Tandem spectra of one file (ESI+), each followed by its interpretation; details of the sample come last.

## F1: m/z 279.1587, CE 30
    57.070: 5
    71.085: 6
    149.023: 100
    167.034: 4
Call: [M+H]+ of C16H22O4; best candidate, uncertain: MEHP, CCCCC(CC)COC(=O)c1ccccc1C(=O)O. Confidence 0.66. Retention time: 18.8 min.
Fragment ions: 149.023 C8H5O3+; 71.085 C5H11+; 57.070 C4H9+
Structure candidates for C16H22O4 [M+H]+, most likely first: MEHP, CCCCC(CC)COC(=O)c1ccccc1C(=O)O (66%); Octyl hydrogen phthalate, CCCCCCCCOC(=O)c1ccccc1C(=O)O (4%); something else (30%)

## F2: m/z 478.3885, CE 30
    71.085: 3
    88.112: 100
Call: Best ion formula, uncertain: C29H52NO4+. Confidence 0.74. Retention time: 18.8 min.
Fragment ions: 88.112 C5H14N+

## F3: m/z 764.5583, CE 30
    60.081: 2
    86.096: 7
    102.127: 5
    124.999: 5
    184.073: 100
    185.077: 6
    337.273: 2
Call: Probably PC O-36:6, C44H78NO7P, as [M+H]+. Confidence 0.87. The spectrum may be mixed. Retention time: 18.8 min.
Fragment ions: 184.073 C5H15NO4P+; 124.999 C2H6O4P+; 102.127 C6H16N+; 86.096 C5H12N+

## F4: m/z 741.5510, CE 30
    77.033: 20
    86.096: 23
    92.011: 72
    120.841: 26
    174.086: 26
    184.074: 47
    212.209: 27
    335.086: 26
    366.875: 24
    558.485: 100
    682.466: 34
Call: Best ion formula, uncertain: C39H79N2NaO7P+. Confidence 0.58. Retention time: 18.8 min.
Fragment ions: 92.011 C3H3NNaO+; 86.096 C5H12N+

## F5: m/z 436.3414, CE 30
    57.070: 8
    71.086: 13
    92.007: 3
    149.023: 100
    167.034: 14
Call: C26H46NO4+; most likely C26H42O4 as [M+NH4]+. No structure assigned. Confidence 0.93. Retention time: 18.8 min.
Fragment ions: 167.034 C8H7O4+; 149.023 C8H5O3+; 71.086 C5H11+; 57.070 C4H9+
Structure candidates for C26H42O4 [M+NH4]+, most likely first: Dinonyl phthalate, CCCCCCCCCOC(=O)c1ccccc1C(=O)OCCCCCCCCC (11%); Octyl decyl phthalate, CCCCCCCCCCOC(=O)c1ccccc1C(=O)OCCCCCCCC (5%); 1-O-heptyl 2-O-undecyl benzene-1,2-dicarboxylate, CCCCCCCCCCCOC(=O)c1ccccc1C(=O)OCCCCCCC (4%); bis(2-ethylheptyl) benzene-1,2-dicarboxylate, CCCCCC(CC)COC(=O)c1ccccc1C(=O)OCC(CC)CCCCC (3%); something else (77%)

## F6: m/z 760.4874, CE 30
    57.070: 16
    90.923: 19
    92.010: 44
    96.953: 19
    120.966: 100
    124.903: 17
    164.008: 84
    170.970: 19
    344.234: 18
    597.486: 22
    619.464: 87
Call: Best ion formula, uncertain: C41H72NNaO8P+. Retention time: 18.9 min.

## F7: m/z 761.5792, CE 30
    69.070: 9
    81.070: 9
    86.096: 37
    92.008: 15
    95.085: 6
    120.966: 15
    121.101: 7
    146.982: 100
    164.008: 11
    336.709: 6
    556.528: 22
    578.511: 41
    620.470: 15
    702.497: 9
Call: Best ion formula, uncertain: C41H82N2O8P+. Another ion of the same compound would help confirm this. Much of the strong signal is not assigned to this ion. Retention time: 18.9 min.

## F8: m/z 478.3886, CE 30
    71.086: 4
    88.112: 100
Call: Best ion formula, uncertain: C29H52NO4+. Confidence 0.74. Retention time: 18.9 min.
Fragment ions: 88.112 C5H14N+

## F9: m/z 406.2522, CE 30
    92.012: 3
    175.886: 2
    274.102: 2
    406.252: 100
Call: Best ion formula, uncertain: C30H32N+. This scan alone may not settle the call. Retention time: 18.9 min.

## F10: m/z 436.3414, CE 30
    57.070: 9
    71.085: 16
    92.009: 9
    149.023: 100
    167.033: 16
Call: C26H46NO4+; most likely C26H42O4 as [M+NH4]+. No structure assigned. Likely class: Benzene and substituted derivatives. Confidence 0.93. Retention time: 19.0 min.
Fragment ions: 167.033 C8H7O4+; 149.023 C8H5O3+; 71.085 C5H11+; 57.070 C4H9+
Structure candidates for C26H42O4 [M+NH4]+, most likely first: Dinonyl phthalate, CCCCCCCCCOC(=O)c1ccccc1C(=O)OCCCCCCCCC (11%); Octyl decyl phthalate, CCCCCCCCCCOC(=O)c1ccccc1C(=O)OCCCCCCCC (5%); 1-O-heptyl 2-O-undecyl benzene-1,2-dicarboxylate, CCCCCCCCCCCOC(=O)c1ccccc1C(=O)OCCCCCCC (4%); bis(2-ethylheptyl) benzene-1,2-dicarboxylate, CCCCCC(CC)COC(=O)c1ccccc1C(=O)OCC(CC)CCCCC (3%); something else (77%)

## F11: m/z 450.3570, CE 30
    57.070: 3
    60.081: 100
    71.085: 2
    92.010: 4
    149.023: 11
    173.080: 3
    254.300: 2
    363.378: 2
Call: Ion formula C27H48NO4+; adduct and structure open. This scan alone may not settle the call. Confidence 0.95. Retention time: 19.0 min.
Fragment ions: 149.023 C8H5O3+; 60.081 C3H10N+

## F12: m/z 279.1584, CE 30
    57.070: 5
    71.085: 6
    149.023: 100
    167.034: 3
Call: [M+H]+ of C16H22O4; best candidate, uncertain: MEHP, CCCCC(CC)COC(=O)c1ccccc1C(=O)O. Confidence 0.66. Retention time: 19.0 min.
Fragment ions: 149.023 C8H5O3+; 71.085 C5H11+; 57.070 C4H9+
Structure candidates for C16H22O4 [M+H]+, most likely first: MEHP, CCCCC(CC)COC(=O)c1ccccc1C(=O)O (66%); Octyl hydrogen phthalate, CCCCCCCCOC(=O)c1ccccc1C(=O)O (4%); something else (30%)

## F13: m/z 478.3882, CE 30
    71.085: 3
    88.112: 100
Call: Best ion formula, uncertain: C29H52NO4+. Confidence 0.74. Retention time: 19.0 min.
Fragment ions: 88.112 C5H14N+

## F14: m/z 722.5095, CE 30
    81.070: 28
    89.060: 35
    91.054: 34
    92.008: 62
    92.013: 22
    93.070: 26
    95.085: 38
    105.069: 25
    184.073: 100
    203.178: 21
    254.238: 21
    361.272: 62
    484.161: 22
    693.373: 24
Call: Best ion formula, uncertain: C41H73NO7P+. Likely class: Glycerophospholipids. This scan alone may not settle the call. Confidence 0.78. Retention time: 19.1 min.
Fragment ions: 361.272 C23H37O3+; 203.178 C15H23+; 184.073 C5H15NO4P+; 105.069 C8H9+; 95.085 C7H11+; 93.070 C7H9+; 91.054 C7H7+; 81.070 C6H9+

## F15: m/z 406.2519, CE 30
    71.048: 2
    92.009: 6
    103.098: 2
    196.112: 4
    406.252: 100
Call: Best ion formula, uncertain: C30H32N+. This scan alone may not settle the call. Retention time: 19.1 min.

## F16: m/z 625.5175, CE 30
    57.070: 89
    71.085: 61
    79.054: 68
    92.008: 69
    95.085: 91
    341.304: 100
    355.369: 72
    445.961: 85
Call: Best ion formula, uncertain: C41H69O4+. This scan alone may not settle the call. Confidence 0.73. Retention time: 19.1 min.
Fragment ions: 341.304 C21H41O3+; 95.085 C7H11+; 79.054 C6H7+; 71.085 C5H11+; 57.070 C4H9+

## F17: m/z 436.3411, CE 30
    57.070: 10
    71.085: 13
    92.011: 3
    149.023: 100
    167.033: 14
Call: C26H46NO4+; most likely C26H42O4 as [M+NH4]+. No structure assigned. Confidence 0.93. Retention time: 19.1 min.
Fragment ions: 167.033 C8H7O4+; 149.023 C8H5O3+; 71.085 C5H11+; 57.070 C4H9+
Structure candidates for C26H42O4 [M+NH4]+, most likely first: Dinonyl phthalate, CCCCCCCCCOC(=O)c1ccccc1C(=O)OCCCCCCCCC (11%); Octyl decyl phthalate, CCCCCCCCCCOC(=O)c1ccccc1C(=O)OCCCCCCCC (5%); 1-O-heptyl 2-O-undecyl benzene-1,2-dicarboxylate, CCCCCCCCCCCOC(=O)c1ccccc1C(=O)OCCCCCCC (4%); bis(2-ethylheptyl) benzene-1,2-dicarboxylate, CCCCCC(CC)COC(=O)c1ccccc1C(=O)OCC(CC)CCCCC (3%); something else (77%)

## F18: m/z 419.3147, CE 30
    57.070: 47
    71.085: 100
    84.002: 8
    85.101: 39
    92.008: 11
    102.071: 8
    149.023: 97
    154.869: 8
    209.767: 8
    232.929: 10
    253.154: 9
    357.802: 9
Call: C26H43O4+; most likely C26H42O4 as [M+H]+. No structure assigned. Confidence 0.96. Retention time: 19.1 min.
Fragment ions: 149.023 C8H5O3+; 85.101 C6H13+; 71.085 C5H11+; 57.070 C4H9+
Structure candidates for C26H42O4 [M+H]+, most likely first: Diisononyl phthalate, CC(C)CCCCCCOC(=O)c1ccccc1C(=O)OCCCCCCC(C)C (30%); Bis(3,5,5-trimethylhexyl) phthalate, CC(CCOC(=O)c1ccccc1C(=O)OCCC(C)CC(C)(C)C)CC(C)(C)C (5%); bis(2,4-dimethylheptyl) benzene-1,2-dicarboxylate, CCCC(C)CC(C)COC(=O)c1ccccc1C(=O)OCC(C)CC(C)CCC (3%); something else (62%)

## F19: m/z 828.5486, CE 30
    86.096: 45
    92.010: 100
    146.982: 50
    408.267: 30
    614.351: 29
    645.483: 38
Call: C46H80NNaO8P+; most likely C46H80NO8P as [M+Na]+. No structure assigned. This scan alone may not settle the call. Confidence 0.78. Retention time: 19.1 min.
Fragment ions: 408.267 C30H34N+; 146.982 C2H5NaO4P+; 92.010 C3H3NNaO+; 86.096 C5H12N+

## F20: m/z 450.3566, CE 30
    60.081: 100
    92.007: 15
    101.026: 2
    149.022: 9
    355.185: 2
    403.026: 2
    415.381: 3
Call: Best ion formula, uncertain: C27H48NO4+. This scan alone may not settle the call. Confidence 0.86. Retention time: 19.1 min.
Fragment ions: 149.022 C8H5O3+; 60.081 C3H10N+

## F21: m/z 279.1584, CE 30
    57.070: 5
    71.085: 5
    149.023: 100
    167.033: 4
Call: [M+H]+ of C16H22O4; best candidate, uncertain: MEHP, CCCCC(CC)COC(=O)c1ccccc1C(=O)O. Confidence 0.66. Retention time: 19.1 min.
Fragment ions: 149.023 C8H5O3+; 71.085 C5H11+; 57.070 C4H9+
Structure candidates for C16H22O4 [M+H]+, most likely first: MEHP, CCCCC(CC)COC(=O)c1ccccc1C(=O)O (66%); Octyl hydrogen phthalate, CCCCCCCCOC(=O)c1ccccc1C(=O)O (4%); something else (30%)

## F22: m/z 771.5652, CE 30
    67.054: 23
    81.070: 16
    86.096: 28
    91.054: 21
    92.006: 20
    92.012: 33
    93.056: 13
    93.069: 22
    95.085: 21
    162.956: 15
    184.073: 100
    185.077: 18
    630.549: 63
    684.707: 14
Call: Low-mass fragments fit 95.085 C7H11+, 93.069 C7H9+, 91.054 C7H7+, 86.096 C5H12N+, 81.070 C6H9+, 67.054 C5H7+. Possible markers: 91.054 (benzyl or tropylium). Retention time: 19.1 min.

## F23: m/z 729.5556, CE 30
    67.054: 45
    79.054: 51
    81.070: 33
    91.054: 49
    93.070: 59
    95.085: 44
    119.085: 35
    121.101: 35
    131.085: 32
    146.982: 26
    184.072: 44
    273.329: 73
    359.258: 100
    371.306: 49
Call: Low-mass fragments fit 131.085 C10H11+, 121.101 C9H13+, 119.085 C9H11+, 95.085 C7H11+, 93.070 C7H9+, 91.054 C7H7+, 81.070 C6H9+, 79.054 C6H7+, 67.054 C5H7+. Possible markers: 91.054 (benzyl or tropylium). Retention time: 19.1 min.

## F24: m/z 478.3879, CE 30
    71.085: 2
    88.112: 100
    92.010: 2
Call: Best ion formula, uncertain: C29H52NO4+. Confidence 0.80. Retention time: 19.1 min.
Fragment ions: 88.112 C5H14N+

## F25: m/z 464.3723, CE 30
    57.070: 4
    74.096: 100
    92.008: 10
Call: Best ion formula, uncertain: C28H50NO4+. Confidence 0.78. Retention time: 19.1 min.
Fragment ions: 74.096 C4H12N+

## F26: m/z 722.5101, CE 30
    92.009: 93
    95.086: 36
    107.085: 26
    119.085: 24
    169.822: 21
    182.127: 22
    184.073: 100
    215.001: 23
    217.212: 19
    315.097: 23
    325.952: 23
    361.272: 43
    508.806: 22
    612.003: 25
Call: Best ion formula, uncertain: C41H73NO7P+. Confidence 0.51. Retention time: 19.2 min.
Fragment ions: 361.272 C23H37O3+; 315.097 C14H20O6P+; 184.073 C5H15NO4P+; 119.085 C9H11+; 107.085 C8H11+; 95.086 C7H11+

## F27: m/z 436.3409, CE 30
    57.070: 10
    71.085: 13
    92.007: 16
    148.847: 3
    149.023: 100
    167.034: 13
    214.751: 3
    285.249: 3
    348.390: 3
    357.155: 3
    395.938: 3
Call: C26H46NO4+; most likely C26H42O4 as [M+NH4]+. No structure assigned. Confidence 0.91. Retention time: 19.2 min.
Fragment ions: 167.034 C8H7O4+; 149.023 C8H5O3+; 71.085 C5H11+; 57.070 C4H9+
Structure candidates for C26H42O4 [M+NH4]+, most likely first: Dinonyl phthalate, CCCCCCCCCOC(=O)c1ccccc1C(=O)OCCCCCCCCC (11%); Octyl decyl phthalate, CCCCCCCCCCOC(=O)c1ccccc1C(=O)OCCCCCCCC (5%); 1-O-heptyl 2-O-undecyl benzene-1,2-dicarboxylate, CCCCCCCCCCCOC(=O)c1ccccc1C(=O)OCCCCCCC (4%); bis(2-ethylheptyl) benzene-1,2-dicarboxylate, CCCCCC(CC)COC(=O)c1ccccc1C(=O)OCC(CC)CCCCC (3%); something else (77%)

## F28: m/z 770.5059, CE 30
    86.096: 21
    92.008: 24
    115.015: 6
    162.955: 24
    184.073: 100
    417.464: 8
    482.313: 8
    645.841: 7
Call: Best ion formula, uncertain: C43H74NNaO7P+. Another ion of the same compound would help confirm this. Confidence 0.57. Retention time: 19.2 min.
Fragment ions: 86.096 C5H12N+

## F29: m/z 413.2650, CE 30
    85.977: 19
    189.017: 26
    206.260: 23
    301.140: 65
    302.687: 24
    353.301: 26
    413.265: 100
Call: [M+Na]+ of C24H38O4; a weak lead is Dioctyl Phthalate, CCCCCCCCOC(=O)c1ccccc1C(=O)OCCCCCCCC or something close to it. Retention time: 19.2 min.

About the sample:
Organism or sample type: Mus musculus
Mass spectrometer: Thermo Q Exactive Orbitrap
Genotype: Bckdha knockout
Time: 96 h
Cobalamin: 500 nM
Strain: 3T3-L1
Treatment: iso-FA 16:0[D7] tracer
Material: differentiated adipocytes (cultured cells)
Dose: 100 uM
Data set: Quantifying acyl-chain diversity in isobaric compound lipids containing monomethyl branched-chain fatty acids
